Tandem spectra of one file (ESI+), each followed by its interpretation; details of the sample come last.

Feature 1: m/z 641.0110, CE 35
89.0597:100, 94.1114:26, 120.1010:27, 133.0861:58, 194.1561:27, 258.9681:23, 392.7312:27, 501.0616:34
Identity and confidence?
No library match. No formula scored well. Fragments with one fitting formula: 89.0597 C4H9O2+. Commonly read as 89.0597 (polyethylene glycol unit), though other structures fit. Elutes at 42 s.

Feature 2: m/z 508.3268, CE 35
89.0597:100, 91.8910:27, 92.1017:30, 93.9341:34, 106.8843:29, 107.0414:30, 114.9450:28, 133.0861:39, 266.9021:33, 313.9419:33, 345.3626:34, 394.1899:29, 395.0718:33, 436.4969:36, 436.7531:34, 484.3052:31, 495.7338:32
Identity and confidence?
Best ion formula, uncertain: C28H46NO7+. A better scan would help confirm this. Much of the strong signal is not assigned to this ion. Elutes at 31 s.

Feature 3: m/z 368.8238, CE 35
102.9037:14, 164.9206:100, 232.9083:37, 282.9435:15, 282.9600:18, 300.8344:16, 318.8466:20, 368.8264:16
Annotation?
Likely inorganic or metal-containing ion. The spectrum may be mixed. Elutes at 26 s.

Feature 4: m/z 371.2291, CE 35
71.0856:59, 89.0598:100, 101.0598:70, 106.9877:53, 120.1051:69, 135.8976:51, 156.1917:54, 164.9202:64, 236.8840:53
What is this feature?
Best ion formula, uncertain: C16H35O9+. Possibly formed in the source. Much of the strong signal is not assigned to this ion. The spectrum may be mixed. Elutes at 20 s.

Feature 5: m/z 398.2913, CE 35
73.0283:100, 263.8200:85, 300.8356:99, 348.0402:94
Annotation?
Composition C22H40NO5+; not identified further. Much of the strong signal is not assigned to this ion. Elutes at 21 s.

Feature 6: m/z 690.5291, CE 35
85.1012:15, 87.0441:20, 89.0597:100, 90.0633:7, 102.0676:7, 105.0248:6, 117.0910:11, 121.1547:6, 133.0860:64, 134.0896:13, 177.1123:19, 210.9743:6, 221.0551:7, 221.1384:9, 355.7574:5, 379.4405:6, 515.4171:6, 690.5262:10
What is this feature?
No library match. No formula scored well. Fragments with one fitting formula: 117.0910 C6H13O2+, 89.0597 C4H9O2+, 87.0441 C4H7O2+, 85.1012 C6H13+. Commonly read as 89.0597 (polyethylene glycol unit), though other structures fit. Elutes at 42 s.

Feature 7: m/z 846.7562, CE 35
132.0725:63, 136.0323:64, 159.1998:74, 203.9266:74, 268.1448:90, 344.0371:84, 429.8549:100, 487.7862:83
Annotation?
Best ion formula, uncertain: C53H100NO6+. Much of the strong signal is not assigned to this ion. Elutes at 44 s.

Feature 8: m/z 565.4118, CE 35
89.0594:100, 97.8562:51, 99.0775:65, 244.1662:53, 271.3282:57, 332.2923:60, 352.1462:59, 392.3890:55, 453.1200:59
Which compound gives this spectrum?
Best ion formula, uncertain: C33H57O7+. A better scan would help confirm this. Much of the strong signal is not assigned to this ion. Elutes at 27 s.

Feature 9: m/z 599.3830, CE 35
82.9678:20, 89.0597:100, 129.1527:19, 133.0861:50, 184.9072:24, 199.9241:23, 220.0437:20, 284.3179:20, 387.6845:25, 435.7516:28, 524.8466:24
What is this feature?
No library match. No formula scored well. Fragments with one fitting formula: 89.0597 C4H9O2+. Commonly read as 89.0597 (polyethylene glycol unit), though other structures fit. Elutes at 20 s.

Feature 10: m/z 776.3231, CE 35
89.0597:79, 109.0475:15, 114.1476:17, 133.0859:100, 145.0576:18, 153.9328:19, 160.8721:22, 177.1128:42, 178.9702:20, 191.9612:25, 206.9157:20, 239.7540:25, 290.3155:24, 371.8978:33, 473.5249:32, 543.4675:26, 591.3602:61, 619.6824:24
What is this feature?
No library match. No formula scored well. Fragments with one fitting formula: 89.0597 C4H9O2+. Commonly read as 89.0597 (polyethylene glycol unit), though other structures fit. Elutes at 29 s.

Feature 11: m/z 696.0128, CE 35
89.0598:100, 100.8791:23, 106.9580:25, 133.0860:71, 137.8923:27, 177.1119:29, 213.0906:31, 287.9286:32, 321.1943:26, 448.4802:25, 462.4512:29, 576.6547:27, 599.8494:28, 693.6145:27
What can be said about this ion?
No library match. No formula scored well. Fragments with one fitting formula: 89.0598 C4H9O2+. Commonly read as 89.0598 (polyethylene glycol unit), though other structures fit. Elutes at 27 s.

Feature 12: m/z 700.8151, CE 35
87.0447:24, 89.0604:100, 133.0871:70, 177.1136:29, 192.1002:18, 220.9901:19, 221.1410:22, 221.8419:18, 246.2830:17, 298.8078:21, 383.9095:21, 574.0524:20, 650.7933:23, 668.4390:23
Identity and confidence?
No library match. No formula scored well. Fragments with one fitting formula: 89.0604 C4H9O2+, 87.0447 C4H7O2+. Commonly read as 89.0604 (polyethylene glycol unit), though other structures fit. Elutes at 27 s.

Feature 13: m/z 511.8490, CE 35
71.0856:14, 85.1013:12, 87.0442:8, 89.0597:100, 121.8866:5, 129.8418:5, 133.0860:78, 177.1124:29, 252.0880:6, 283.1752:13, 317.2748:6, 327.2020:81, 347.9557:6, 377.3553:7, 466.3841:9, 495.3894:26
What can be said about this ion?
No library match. No formula scored well. Fragments with one fitting formula: 89.0597 C4H9O2+, 87.0442 C4H7O2+, 85.1013 C6H13+, 71.0856 C5H11+. Commonly read as 89.0597 (polyethylene glycol unit), though other structures fit. The spectrum may be mixed. Elutes at 44 s.

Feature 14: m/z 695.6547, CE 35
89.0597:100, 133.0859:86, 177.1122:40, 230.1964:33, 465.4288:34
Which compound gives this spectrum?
Best ion formula, uncertain: C44H87O5+. Elutes at 31 s.
Fragment ions: 465.4288 C30H57O3+

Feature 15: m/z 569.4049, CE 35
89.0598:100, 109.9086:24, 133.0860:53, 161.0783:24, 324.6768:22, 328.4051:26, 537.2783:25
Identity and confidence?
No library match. Ranked ion formulas (unconfirmed): C32H57O8+ 0.14. Fragments with one fitting formula: 89.0598 C4H9O2+. Commonly read as 89.0598 (polyethylene glycol unit), though other structures fit. The spectrum may be mixed. Elutes at 29 s.

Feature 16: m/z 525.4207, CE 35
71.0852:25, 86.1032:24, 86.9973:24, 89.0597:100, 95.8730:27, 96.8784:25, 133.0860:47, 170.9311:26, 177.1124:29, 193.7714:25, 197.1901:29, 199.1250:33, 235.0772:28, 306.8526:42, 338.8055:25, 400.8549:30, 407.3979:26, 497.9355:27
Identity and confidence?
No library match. No formula scored well. Fragments with one fitting formula: 89.0597 C4H9O2+, 71.0852 C5H11+. Commonly read as 89.0597 (polyethylene glycol unit), though other structures fit. The spectrum may be mixed. Elutes at 42 s.

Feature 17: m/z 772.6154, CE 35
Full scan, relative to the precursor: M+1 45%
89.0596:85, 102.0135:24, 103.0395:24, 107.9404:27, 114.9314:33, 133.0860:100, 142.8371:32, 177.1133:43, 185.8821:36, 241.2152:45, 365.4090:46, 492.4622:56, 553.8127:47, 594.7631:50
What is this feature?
Best ion formula, uncertain: C40H86NO12+. The call may need more than this one scan. Elutes at 41 s.

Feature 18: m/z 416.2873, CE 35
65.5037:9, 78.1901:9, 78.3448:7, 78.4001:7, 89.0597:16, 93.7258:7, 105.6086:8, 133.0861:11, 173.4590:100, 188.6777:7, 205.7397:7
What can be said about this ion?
Best ion formula, uncertain: C18H42NO9+. Much of the strong signal is not assigned to this ion. Elutes at 46 s.

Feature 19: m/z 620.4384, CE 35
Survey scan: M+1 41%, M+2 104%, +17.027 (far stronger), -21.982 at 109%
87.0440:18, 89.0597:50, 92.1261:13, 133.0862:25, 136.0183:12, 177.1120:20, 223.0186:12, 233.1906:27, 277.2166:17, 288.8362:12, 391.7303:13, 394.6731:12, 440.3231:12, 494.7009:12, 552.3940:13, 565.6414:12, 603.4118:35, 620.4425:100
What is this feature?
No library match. No formula scored well. Mass differences fit NH3 to 603.4118. Fragments with one fitting formula: 89.0597 C4H9O2+, 87.0440 C4H7O2+. Commonly read as 89.0597 (polyethylene glycol unit), though other structures fit. Elutes at 19 s.

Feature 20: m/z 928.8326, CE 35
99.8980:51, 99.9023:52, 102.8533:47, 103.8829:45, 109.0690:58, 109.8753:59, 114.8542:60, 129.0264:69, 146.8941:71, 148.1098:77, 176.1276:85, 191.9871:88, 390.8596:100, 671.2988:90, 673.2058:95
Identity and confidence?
Best ion formula, uncertain: C59H110NO6+. Much of the strong signal is not assigned to this ion. Elutes at 34 s.

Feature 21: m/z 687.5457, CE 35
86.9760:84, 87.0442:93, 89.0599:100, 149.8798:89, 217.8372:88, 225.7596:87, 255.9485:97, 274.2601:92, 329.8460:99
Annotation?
Likely inorganic or metal-containing ion. The spectrum may be mixed. Elutes at 46 s.

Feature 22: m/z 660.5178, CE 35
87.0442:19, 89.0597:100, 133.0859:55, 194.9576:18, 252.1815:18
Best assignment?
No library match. No formula scored well. Fragments with one fitting formula: 89.0597 C4H9O2+, 87.0442 C4H7O2+. Commonly read as 89.0597 (polyethylene glycol unit), though other structures fit. The spectrum may be mixed. Elutes at 33 s.

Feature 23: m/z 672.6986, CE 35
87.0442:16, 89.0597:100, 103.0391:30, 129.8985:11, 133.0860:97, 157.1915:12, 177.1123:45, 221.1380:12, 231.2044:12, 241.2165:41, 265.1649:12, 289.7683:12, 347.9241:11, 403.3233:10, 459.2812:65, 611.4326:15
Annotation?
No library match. No formula scored well. Fragments with one fitting formula: 103.0391 C4H7O3+, 89.0597 C4H9O2+, 87.0442 C4H7O2+. Commonly read as 89.0597 (polyethylene glycol unit), though other structures fit. Elutes at 21 s.

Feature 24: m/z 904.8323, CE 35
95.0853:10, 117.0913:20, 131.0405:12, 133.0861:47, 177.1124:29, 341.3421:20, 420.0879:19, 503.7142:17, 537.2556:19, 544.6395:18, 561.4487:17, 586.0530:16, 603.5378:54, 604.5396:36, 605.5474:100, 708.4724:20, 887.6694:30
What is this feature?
Composition C57H110NO6+; not identified further. The spectrum may be mixed. Elutes at 42 s.

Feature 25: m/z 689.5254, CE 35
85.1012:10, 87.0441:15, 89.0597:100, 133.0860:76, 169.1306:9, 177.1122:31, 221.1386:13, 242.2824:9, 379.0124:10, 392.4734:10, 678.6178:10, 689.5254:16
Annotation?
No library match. No formula scored well. Fragments with one fitting formula: 89.0597 C4H9O2+, 87.0441 C4H7O2+, 85.1012 C6H13+. Commonly read as 89.0597 (polyethylene glycol unit), though other structures fit. The spectrum may be mixed. Elutes at 36 s.

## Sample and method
Organism or sample type: Homo sapiens
Instrument: Obitrap ID-X Tribrid
Sample metadata: material: tibial bone; clinical group: deceased body donor; time: 2-10 days (fresh, pre-placement); decomposition stage: Fresh; method: reversed-phase C18, positive ESI, lipidomics
Study: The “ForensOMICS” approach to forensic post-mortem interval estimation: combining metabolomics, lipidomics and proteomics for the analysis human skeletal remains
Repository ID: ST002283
